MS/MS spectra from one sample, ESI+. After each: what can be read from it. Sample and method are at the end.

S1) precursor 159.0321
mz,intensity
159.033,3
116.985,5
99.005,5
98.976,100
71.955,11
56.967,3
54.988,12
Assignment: Likely inorganic or metal-containing ion. Elutes at 0.2 min.

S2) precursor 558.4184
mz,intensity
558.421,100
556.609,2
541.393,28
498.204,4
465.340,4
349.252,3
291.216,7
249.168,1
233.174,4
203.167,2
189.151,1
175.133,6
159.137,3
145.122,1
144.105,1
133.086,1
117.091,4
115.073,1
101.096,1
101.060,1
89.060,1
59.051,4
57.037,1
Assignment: [M+NH4]+ of C27H56O10; probably PPG (9), CC(O)COC(C)COC(C)COC(C)COC(C)COC(C)COC(C)COC(C)COC(C)CO or a near isomer. Elutes at 0.6 min.
Ranked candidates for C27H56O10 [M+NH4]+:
- 0.43 PPG (9), CC(O)COC(C)COC(C)COC(C)COC(C)COC(C)COC(C)COC(C)COC(C)CO
- 0.57 other
Peak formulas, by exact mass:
- 89.060 C4H9O2+
- 101.060 C5H9O2+
- 117.091 C6H13O2+
- 175.133 C9H19O3+
- 233.174 C12H25O4+
- 291.216 C15H31O5+
- 465.340 C24H49O8+ (C3H11NO2 lost)
- 541.393 C27H57O10+ (NH3 lost)
- 558.421 C27H60NO10+ precursor

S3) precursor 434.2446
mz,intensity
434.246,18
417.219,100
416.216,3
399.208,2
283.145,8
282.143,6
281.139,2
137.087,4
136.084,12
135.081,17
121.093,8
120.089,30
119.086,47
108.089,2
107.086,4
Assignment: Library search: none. Candidate ion formulas, none certain: C23H36N3O3S+ (77% of fragment height). Mass differences fit NH3 to 417.219. Fragments with one fitting formula: 119.086 C9H11+. Elutes at 0.7 min.

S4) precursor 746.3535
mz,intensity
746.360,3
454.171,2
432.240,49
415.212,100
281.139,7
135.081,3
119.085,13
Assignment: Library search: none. Candidate ion formulas, none certain: C43H56NO6S2+ (97% of fragment height). Fragments with one fitting formula: 119.085 C9H11+. Elutes at 0.8 min.

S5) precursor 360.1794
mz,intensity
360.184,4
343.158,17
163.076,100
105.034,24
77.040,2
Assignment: Tentatively Di(propylene glycol) dibenzoate, CC(COCC(C)OC(=O)c1ccccc1)OC(=O)c1ccccc1 or a related isomer (C20H22O5, [M+NH4]+). Elutes at 1.0 min.
Ranked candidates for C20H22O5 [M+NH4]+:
- 0.40 Di(propylene glycol) dibenzoate, CC(COCC(C)OC(=O)c1ccccc1)OC(=O)c1ccccc1
- 0.08 3-(3-benzoyloxypropoxy)propyl benzoate, O=C(OCCCOCCCOC(=O)c1ccccc1)c1ccccc1
- 0.04 2-(2-benzoyloxypropoxy)propyl benzoate, CC(COC(=O)c1ccccc1)OCC(C)OC(=O)c1ccccc1
- 0.03 2-(1-benzoyloxypropan-2-yloxy)propyl benzoate, CC(COC(=O)c1ccccc1)OC(C)COC(=O)c1ccccc1
- 0.45 other
Peak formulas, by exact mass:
- 105.034 C7H5O+
- 163.076 C10H11O2+
- 360.184 C20H26NO5+ precursor

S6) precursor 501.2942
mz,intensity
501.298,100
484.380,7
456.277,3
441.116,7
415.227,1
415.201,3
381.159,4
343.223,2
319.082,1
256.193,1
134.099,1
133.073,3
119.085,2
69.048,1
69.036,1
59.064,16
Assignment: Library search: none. No formula scored well. Mass differences fit CH3NO to 456.277. Fragments with one fitting formula: 119.085 C9H11+. Elutes at 1.0 min.

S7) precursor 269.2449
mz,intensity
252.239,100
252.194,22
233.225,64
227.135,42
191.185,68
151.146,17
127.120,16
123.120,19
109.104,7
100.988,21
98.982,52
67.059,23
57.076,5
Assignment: Tentative composition C17H33O2+. A better scan would help confirm this. Elutes at 1.1 min.

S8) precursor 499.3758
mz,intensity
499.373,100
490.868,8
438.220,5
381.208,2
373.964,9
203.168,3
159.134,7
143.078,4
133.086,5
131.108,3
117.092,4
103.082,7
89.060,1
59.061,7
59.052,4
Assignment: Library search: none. No formula scored well. Fragments with one fitting formula: 117.092 C6H13O2+, 89.060 C4H9O2+, 59.061 C2H7N2+. Elutes at 1.2 min.

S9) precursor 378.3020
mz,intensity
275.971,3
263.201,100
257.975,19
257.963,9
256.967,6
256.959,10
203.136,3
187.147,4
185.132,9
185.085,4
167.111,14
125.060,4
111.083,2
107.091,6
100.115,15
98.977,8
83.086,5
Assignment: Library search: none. Candidate ion formulas, none certain: C23H40NO3+ (35% of fragment height). Fragments with one fitting formula: 83.086 C6H11+. Elutes at 1.3 min.

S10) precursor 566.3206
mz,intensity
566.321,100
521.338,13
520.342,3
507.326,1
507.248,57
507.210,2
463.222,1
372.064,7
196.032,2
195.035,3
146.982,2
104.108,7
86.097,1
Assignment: Ion C28H50NNaO7P+, likely [M+Na]+ of C28H50NO7P; structure open. Class: Glycerophospholipids. Elutes at 1.4 min.
Peak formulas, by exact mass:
- 507.248 C25H41NaO7P+ (C3H9N lost)
- 566.321 C28H50NNaO7P+ precursor

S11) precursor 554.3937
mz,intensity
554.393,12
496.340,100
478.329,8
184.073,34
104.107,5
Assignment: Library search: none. Candidate ion formulas, none certain: C33H52N3O4+ (87% of fragment height). Elutes at 1.6 min.

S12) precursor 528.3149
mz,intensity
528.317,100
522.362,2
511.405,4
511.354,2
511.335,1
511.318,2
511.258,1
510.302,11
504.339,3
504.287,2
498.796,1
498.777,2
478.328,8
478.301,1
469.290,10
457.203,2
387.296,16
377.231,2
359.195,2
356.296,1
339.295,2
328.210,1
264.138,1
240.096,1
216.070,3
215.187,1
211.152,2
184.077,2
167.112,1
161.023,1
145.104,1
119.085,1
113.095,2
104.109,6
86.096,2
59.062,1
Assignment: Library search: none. No formula scored well. Mass differences fit C2H8NO4P to 387.296. Fragments with one fitting formula: 119.085 C9H11+, 86.096 C5H12N+. Elutes at 1.8 min.

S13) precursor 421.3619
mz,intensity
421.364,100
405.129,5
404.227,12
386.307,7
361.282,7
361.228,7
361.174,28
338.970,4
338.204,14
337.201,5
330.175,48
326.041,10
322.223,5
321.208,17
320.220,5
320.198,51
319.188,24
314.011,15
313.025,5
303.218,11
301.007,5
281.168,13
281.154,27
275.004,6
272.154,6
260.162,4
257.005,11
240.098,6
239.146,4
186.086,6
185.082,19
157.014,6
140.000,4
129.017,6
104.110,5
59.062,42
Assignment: Tentative composition C22H49N2O5+. This ion alone may not settle the call. Elutes at 1.9 min.

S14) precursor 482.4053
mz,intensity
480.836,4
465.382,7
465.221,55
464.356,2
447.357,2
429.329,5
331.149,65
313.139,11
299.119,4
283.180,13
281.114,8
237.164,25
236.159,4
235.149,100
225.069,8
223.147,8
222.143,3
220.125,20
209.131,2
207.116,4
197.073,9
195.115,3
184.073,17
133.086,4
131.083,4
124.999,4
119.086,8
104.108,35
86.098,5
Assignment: Tentative composition C25H56NO7+. A better scan would help confirm this. Elutes at 2.0 min.

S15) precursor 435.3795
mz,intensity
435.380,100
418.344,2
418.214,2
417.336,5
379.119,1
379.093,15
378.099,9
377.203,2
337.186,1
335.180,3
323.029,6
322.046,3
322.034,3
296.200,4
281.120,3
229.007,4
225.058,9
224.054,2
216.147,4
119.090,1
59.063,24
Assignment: The ion is C23H51N2O5+. This ion alone may not settle the call. Elutes at 2.2 min.

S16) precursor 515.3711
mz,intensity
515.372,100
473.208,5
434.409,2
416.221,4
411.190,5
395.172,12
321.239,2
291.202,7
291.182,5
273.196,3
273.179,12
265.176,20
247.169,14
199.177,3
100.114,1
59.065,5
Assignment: Tentative composition C30H52NaO5+. A better scan would help confirm this. Elutes at 2.3 min.

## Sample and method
Source: Homo sapiens
Sample: clinical group: stopped therapy within 6 months due to arthralgia; material: serum; method: positive mode; time: 3 months; treatment: aromatase inhibitor therapy
Data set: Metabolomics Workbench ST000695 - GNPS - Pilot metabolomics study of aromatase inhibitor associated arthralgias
